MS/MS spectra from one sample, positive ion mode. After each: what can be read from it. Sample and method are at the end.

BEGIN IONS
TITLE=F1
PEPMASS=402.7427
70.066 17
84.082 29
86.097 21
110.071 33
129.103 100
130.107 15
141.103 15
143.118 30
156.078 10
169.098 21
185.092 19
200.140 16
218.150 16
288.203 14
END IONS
By mass alone: 141.103 C7H13N2O+, 110.071 C5H8N3+, 86.097 C5H12N+, 84.082 C5H10N+, 70.066 C4H8N+. Possible markers: 110.071 (histidine immonium), 86.097 (leucine or isoleucine immonium), 84.082 (lysine or pipecolate immonium). Retention 190 s.

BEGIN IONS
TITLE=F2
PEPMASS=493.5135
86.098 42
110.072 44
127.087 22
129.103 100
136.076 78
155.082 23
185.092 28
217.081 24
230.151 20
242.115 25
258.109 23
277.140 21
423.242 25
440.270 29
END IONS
By mass alone: 86.098 C5H12N+. Possible markers: 86.098 (leucine or isoleucine immonium). Retention 192 s.

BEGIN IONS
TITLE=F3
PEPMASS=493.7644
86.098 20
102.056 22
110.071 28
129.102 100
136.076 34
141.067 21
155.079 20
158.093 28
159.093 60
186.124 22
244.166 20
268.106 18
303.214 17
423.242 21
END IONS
By mass alone: 110.071 C5H8N3+, 102.056 C4H8NO2+, 86.098 C5H12N+. Possible markers: 110.071 (histidine immonium), 86.098 (leucine or isoleucine immonium). Retention 193 s.

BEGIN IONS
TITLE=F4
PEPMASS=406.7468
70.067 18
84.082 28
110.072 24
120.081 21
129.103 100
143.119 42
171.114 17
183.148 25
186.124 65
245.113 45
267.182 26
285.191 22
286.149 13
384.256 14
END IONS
By mass alone: 120.081 C8H10N+, 84.082 C5H10N+. Possible markers: 120.081 (phenylalanine immonium), 84.082 (lysine or pipecolate immonium). Retention 195 s.

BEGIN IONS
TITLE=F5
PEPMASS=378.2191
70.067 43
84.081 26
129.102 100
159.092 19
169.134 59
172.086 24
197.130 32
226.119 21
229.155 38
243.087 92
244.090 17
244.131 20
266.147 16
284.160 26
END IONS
By mass alone: 159.092 C10H11N2+, 84.081 C5H10N+. Possible markers: 159.092 (tryptophan immonium), 84.081 (lysine or pipecolate immonium). Retention 196 s.

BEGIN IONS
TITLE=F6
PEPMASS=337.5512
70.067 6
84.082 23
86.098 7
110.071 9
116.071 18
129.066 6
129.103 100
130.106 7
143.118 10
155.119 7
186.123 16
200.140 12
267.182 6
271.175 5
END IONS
By mass alone: 129.066 C5H9N2O2+, 116.071 C5H10NO2+, 110.071 C5H8N3+, 84.082 C5H10N+. Possible markers: 84.082 (lysine or pipecolate immonium). Retention 198 s.

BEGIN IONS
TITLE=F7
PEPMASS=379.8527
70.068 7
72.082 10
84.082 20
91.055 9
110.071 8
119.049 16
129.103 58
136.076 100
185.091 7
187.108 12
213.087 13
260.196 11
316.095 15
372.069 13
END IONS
By mass alone: 110.071 C5H8N3+, 91.055 C7H7+, 84.082 C5H10N+, 72.082 C4H10N+. Possible markers: 84.082 (lysine or pipecolate immonium). Retention 198 s.

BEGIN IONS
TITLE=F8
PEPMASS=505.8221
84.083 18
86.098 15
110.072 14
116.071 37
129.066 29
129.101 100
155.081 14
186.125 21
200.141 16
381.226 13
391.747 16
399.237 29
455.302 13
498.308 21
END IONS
By mass alone: 129.066 C5H9N2O2+, 116.071 C5H10NO2+. Retention 198 s.

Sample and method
Source given for the study: food metagenome
Acquired on: maXis
Preparation in this study: Ethanol extraction (FoodOmics protocol); C18 reversed-phase UHPLC; Bruker maXis Impact qTOF, positive polarity, MS and MS/MS.
Run details: material: beef; method: C18 reversed-phase UHPLC, maXis Impact, positive mode; extract: ethanol
Dataset: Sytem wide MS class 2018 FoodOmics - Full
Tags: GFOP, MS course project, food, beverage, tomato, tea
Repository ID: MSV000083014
